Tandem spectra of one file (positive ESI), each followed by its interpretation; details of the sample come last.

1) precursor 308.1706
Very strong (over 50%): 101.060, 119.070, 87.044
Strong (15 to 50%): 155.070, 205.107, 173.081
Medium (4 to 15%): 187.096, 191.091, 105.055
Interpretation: [M+NH4]+ of C13H22O7; best candidate, uncertain: COC(=O)CC(C)OC(=O)CC(C)OC(=O)CC(C)O. Likely class: Carboxylic acids and derivatives. Retention 6.3 min.
Ranked candidates for C13H22O7 [M+NH4]+: COC(=O)CC(C)OC(=O)CC(C)OC(=O)CC(C)O: 0.51; none of these: 0.49

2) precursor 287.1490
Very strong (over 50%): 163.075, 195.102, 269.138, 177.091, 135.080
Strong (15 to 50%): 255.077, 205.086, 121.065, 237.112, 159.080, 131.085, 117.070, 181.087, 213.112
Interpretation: Precursor loses H2O to 269.138. Ion C14H23O6+, likely [M+H]+ of C14H22O6; structure open. Retention 6.3 min.

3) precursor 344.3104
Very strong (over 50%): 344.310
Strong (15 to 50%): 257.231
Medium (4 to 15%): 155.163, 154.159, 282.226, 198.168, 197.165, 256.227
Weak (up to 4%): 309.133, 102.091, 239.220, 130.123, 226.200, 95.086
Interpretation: Fragments with one fitting formula: 154.159 C10H20N+, 130.123 C7H16NO+, 102.091 C5H12NO+. No confident formula. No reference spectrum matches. Retention 6.1 min.

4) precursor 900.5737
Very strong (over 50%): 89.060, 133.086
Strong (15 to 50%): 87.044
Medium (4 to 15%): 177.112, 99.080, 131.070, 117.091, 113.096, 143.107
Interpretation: Fragments: 177.112 C8H17O4+, 133.086 C6H13O3+, 131.070 C6H11O3+, 99.080 C6H11O+, 89.060 C4H9O2+, 87.044 C4H7O2+. Ion formula probably C40H86NO20+. Retention 6.2 min.

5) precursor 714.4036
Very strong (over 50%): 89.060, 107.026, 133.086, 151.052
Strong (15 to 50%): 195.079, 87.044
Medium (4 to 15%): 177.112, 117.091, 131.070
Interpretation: [M+NH4]+ of C30H61ClO15, probably OCCOCCOCCOCCOCCOCCOCCOCCOCCOCCOCCOCCOCCOCCOCCCl. Retention 6.2 min.
Ranked candidates for C30H61ClO15 [M+NH4]+: OCCOCCOCCOCCOCCOCCOCCOCCOCCOCCOCCOCCOCCOCCOCCCl: 0.72; none of these: 0.28

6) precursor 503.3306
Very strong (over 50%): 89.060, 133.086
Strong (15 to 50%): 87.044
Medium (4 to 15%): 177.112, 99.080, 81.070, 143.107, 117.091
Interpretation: Fragments with one fitting formula: 133.086 C6H13O3+, 89.060 C4H9O2+, 87.044 C4H7O2+. Often a marker: 133.086 (polyethylene glycol unit), 89.060 (polyethylene glycol unit); isomers are possible. No confident formula. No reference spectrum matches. Retention 6.3 min.

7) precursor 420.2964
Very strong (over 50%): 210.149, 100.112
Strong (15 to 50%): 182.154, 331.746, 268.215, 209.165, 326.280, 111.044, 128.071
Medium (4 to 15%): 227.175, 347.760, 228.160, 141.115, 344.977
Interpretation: Fragments with one fitting formula: 128.071 C6H10NO2+, 111.044 C6H7O2+, 100.112 C6H14N+. Ranked ion formulas (unconfirmed): C22H46NO2S2+ 0.13; C21H42NO7+ 0.11. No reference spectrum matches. Retention 6.3 min.

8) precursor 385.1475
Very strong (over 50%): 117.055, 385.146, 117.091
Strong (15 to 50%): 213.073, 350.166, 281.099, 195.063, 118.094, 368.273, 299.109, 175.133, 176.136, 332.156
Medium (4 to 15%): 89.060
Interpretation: [M+Na]+ of C16H26O9; best candidate, uncertain: CC(O)CC(=O)OC(C)CC(=O)OC(C)CC(=O)OC(C)CC(=O)O. A better scan would help confirm this. Retention 6.3 min.
Ranked candidates for C16H26O9 [M+Na]+: CC(O)CC(=O)OC(C)CC(=O)OC(C)CC(=O)OC(C)CC(=O)O: 0.55; CCC(O)C(=O)OC(CC)C(=O)OC(CC)C(=O)OC(CC)C(=O)O: 0.03; none of these: 0.42

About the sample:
Source given for the study: environmental samples
Instrument: Q Exactive
Study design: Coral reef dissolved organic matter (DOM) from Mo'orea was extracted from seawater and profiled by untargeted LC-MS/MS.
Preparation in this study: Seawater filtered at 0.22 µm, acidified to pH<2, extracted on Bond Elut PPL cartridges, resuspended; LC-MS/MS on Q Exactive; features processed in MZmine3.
Setting: coral reef, Mo'orea
Material: seawater DOM (PPL extract)
Method: Q Exactive LC-MS/MS, PPL extract
Project: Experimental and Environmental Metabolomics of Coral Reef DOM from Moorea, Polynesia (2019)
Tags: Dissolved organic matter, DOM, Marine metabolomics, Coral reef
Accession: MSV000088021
